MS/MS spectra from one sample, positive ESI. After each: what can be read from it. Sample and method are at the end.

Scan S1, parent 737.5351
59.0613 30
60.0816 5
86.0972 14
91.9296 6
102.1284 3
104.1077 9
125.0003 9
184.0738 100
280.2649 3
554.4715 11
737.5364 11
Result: By mass alone: 104.1077 C5H14NO+, 86.0972 C5H12N+, 59.0613 C2H7N2+. Formula: undetermined. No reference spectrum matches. tR 12.2 min.

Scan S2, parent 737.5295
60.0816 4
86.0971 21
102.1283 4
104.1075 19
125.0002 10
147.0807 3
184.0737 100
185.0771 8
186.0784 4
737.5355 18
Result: By mass alone: 104.1075 C5H14NO+, 86.0971 C5H12N+. Formula: undetermined. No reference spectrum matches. tR 12.3 min.

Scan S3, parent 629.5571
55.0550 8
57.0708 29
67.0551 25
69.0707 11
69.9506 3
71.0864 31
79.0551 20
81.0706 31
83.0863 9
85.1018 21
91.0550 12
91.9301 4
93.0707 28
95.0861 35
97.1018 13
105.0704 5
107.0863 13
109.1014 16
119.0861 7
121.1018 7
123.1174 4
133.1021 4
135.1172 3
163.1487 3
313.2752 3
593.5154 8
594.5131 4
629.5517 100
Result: By mass alone: 163.1487 C12H19+, 135.1172 C10H15+, 133.1021 C10H13+, 123.1174 C9H15+, 121.1018 C9H13+, 119.0861 C9H11+, 109.1014 C8H13+, 107.0863 C8H11+, 105.0704 C8H9+, 97.1018 C7H13+, 95.0861 C7H11+, 93.0707 C7H9+, 91.0550 C7H7+, 85.1018 C6H13+, 83.0863 C6H11+, 81.0706 C6H9+, 79.0551 C6H7+, 71.0864 C5H11+, 69.0707 C5H9+, 67.0551 C5H7+, 57.0708 C4H9+, 55.0550 C4H7+. Formula: undetermined. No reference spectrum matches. tR 12.5 min.

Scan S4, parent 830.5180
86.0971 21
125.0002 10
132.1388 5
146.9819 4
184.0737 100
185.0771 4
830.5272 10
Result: By mass alone: 132.1388 C7H18NO+, 86.0971 C5H12N+. Formula: undetermined. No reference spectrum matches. tR 12.5 min.

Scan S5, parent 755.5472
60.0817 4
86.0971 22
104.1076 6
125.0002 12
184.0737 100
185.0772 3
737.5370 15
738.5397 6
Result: Mass differences fit H2O to 737.5370. By mass alone: 104.1076 C5H14NO+, 86.0971 C5H12N+. Formula: undetermined. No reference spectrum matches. tR 12.5 min.

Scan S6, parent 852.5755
60.0817 3
86.0971 17 C5H12N+
125.0002 10 C2H6O4P+
184.0737 100
Result: Ion formula C47H83NO10P+; adduct and structure open. This scan alone may not settle the call. Estimated probability 0.96. tR 12.5 min.

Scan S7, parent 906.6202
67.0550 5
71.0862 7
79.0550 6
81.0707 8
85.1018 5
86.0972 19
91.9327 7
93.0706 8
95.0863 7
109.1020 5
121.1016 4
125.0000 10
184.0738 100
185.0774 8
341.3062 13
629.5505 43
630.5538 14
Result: By mass alone: 95.0863 C7H11+, 93.0706 C7H9+, 86.0972 C5H12N+, 81.0707 C6H9+, 79.0550 C6H7+, 71.0862 C5H11+. Formula: undetermined. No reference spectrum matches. tR 12.6 min.

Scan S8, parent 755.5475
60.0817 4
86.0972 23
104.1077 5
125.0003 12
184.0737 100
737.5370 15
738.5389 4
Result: Mass differences fit H2O to 737.5370. By mass alone: 104.1077 C5H14NO+, 86.0972 C5H12N+. Formula: undetermined. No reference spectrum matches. tR 12.7 min.

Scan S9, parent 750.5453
57.0344 16 C3H5O+
57.0708 41 C4H9+
67.0551 6 C5H7+
69.0707 4
71.0864 51 C5H11+
79.0549 5 C6H7+
81.0707 7 C6H9+
85.1019 35 C6H13+
86.0971 3
88.1128 33 C5H14N+
89.1161 4
91.0550 6 C7H7+
93.0705 5 C7H9+
95.0862 5 C7H11+
105.0705 4
107.0862 3
119.0859 4
184.0738 19
185.0768 4
361.2753 9 C23H37O3+
390.2764 5 C20H41NO4P+
609.5253 100
610.5284 30
750.5470 4 C43H77NO7P+ (precursor)
Result: Ion formula C43H77NO7P+; adduct and structure open. Estimated probability 0.96. tR 12.8 min.

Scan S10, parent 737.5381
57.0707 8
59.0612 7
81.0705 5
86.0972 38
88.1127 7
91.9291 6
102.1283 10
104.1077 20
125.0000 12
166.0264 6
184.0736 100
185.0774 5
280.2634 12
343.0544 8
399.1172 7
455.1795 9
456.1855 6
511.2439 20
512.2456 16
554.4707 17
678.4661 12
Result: Mass differences fit C3H9N to 678.4661. By mass alone: 104.1077 C5H14NO+, 102.1283 C6H16N+, 88.1127 C5H14N+, 86.0972 C5H12N+, 81.0705 C6H9+, 59.0612 C2H7N2+, 57.0707 C4H9+. Formula: undetermined. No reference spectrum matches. tR 12.8 min.

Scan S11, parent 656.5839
55.0551 8 C4H7+
57.0343 10 C3H5O+
57.0708 26 C4H9+
67.0551 18 C5H7+
69.0707 29 C5H9+
71.0499 11 C4H7O+
71.0863 28 C5H11+
73.0291 10 C3H5O2+
81.0707 34 C6H9+
83.0863 30 C6H11+
85.1018 17 C6H13+
89.0604 3
91.9331 9
95.0861 37 C7H11+
97.1019 28 C7H13+
99.0810 6 C6H11O+
107.0861 3
109.1017 27 C8H13+
111.1174 11 C8H15+
123.1173 15 C9H15+
133.1016 3
263.2376 6 C18H31O+
299.2586 13 C18H35O3+
341.3055 100 C21H41O3+
342.3100 12
355.2844 53 C21H39O4+
621.5467 95 C39H73O5+ loss of H2O + NH3
622.5486 32
Result: Tentative composition C39H78NO6+. tR 12.8 min.

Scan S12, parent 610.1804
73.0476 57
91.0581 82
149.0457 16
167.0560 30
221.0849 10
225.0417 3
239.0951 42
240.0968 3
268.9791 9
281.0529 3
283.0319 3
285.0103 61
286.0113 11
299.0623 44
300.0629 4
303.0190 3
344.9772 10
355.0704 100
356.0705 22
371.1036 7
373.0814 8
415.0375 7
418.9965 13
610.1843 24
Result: Likely siloxane background ion. Estimated probability 0.95. tR 12.9 min.

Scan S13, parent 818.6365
86.0971 14 C5H12N+
125.0002 9
184.0737 100
185.0772 3
760.5859 15
761.5900 5
Result: Tentative composition C47H90NNaO6P+. This ion alone may not settle the call. Estimated probability 0.67. tR 13.0 min.

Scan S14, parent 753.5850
55.0552 7 C4H7+
57.0708 10 C4H9+
67.0550 7 C5H7+
69.0707 33 C5H9+
71.0865 6 C5H11+
81.0707 19 C6H9+
83.0863 31 C6H11+
85.1018 8 C6H13+
86.0973 63 C5H12N+
88.1129 31 C5H14N+
91.9327 6
93.0706 8 C7H9+
95.0865 16 C7H11+
97.1018 22 C7H13+
104.1076 7 C5H14NO+
109.1018 6 C8H13+
146.9821 60 C2H5NaO4P+
184.0737 11
389.2935 6
504.1198 5
570.5239 86
571.5245 29
611.5421 39
612.5461 39 C35H76NNaO3P+
694.5158 48 C38H74NNaO6P+ loss of C3H9N
695.5141 8 C37H73N2NaO6P+ loss of C4H10
723.1404 6
753.5917 100 C41H83N2NaO6P+ (precursor)
Result: Likely the lipid SM 36:1;O2 (C41H83N2O6P, [M+Na]+). Estimated probability 0.88. tR 13.0 min.

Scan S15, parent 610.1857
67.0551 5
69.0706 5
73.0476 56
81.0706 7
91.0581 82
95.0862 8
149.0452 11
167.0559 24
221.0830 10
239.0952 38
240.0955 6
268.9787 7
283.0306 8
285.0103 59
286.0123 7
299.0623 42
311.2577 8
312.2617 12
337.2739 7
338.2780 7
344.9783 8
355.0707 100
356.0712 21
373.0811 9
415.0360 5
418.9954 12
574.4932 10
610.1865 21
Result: Likely siloxane background ion. Estimated probability 0.95. tR 13.1 min.

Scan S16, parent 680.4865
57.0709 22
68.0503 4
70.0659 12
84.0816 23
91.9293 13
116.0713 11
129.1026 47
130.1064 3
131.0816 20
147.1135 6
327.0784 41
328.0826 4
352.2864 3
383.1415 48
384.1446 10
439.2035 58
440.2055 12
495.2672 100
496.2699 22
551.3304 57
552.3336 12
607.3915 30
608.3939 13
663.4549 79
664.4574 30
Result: By mass alone: 131.0816 C5H11N2O2+, 116.0713 C5H10NO2+, 84.0816 C5H10N+, 70.0659 C4H8N+, 57.0709 C4H9+. Formula: undetermined. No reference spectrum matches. tR 13.1 min.

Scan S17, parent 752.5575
57.0707 5 C4H9+
67.0550 6 C5H7+
69.0707 8 C5H9+
71.0863 5 C5H11+
81.0705 5 C6H9+
83.0862 4 C6H11+
85.1018 5 C6H13+
86.0972 8 C5H12N+
88.1127 100 C5H14N+
89.1160 16
95.0861 7 C7H11+
184.0737 15
185.0779 5
363.2924 4
570.5218 5
611.5378 16
612.5417 8
Result: Tentative composition C43H79NO7P+. This scan alone may not settle the call. Estimated probability 0.71. tR 13.1 min.

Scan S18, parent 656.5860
55.0551 4 C4H7+
57.0708 26 C4H9+
67.0550 16 C5H7+
69.0616 4
69.0707 16 C5H9+
71.0863 40 C5H11+
81.0706 34 C6H9+
83.0862 17 C6H11+
85.1019 24 C6H13+
91.9300 4
93.0704 4 C7H9+
95.0862 40 C7H11+
97.1019 16 C7H13+
109.1017 19 C8H13+
111.1172 6 C8H15+
123.1172 9 C9H15+
133.1015 4
137.1328 6 C10H17+
155.1432 18 C10H19O+
245.2262 5 C18H29+
263.2372 4
299.2576 4 C18H35O3+
341.3055 83 C21H41O3+
342.3091 12
355.2848 40 C21H39O4+
356.2873 6
621.5460 100 C39H73O5+ loss of H2O + NH3
622.5485 29
Result: Tentative composition C39H78NO6+. tR 13.1 min.

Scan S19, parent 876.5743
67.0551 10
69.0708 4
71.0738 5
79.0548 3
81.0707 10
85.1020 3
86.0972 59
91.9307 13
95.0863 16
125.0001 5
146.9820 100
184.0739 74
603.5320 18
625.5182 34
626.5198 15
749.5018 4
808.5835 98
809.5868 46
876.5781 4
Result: By mass alone: 95.0863 C7H11+, 86.0972 C5H12N+, 81.0707 C6H9+, 67.0551 C5H7+. Formula: undetermined. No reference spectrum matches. tR 13.1 min.

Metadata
Organism or sample type: Homo sapiens
Mass spectrometer: Q-Exactive
Preparation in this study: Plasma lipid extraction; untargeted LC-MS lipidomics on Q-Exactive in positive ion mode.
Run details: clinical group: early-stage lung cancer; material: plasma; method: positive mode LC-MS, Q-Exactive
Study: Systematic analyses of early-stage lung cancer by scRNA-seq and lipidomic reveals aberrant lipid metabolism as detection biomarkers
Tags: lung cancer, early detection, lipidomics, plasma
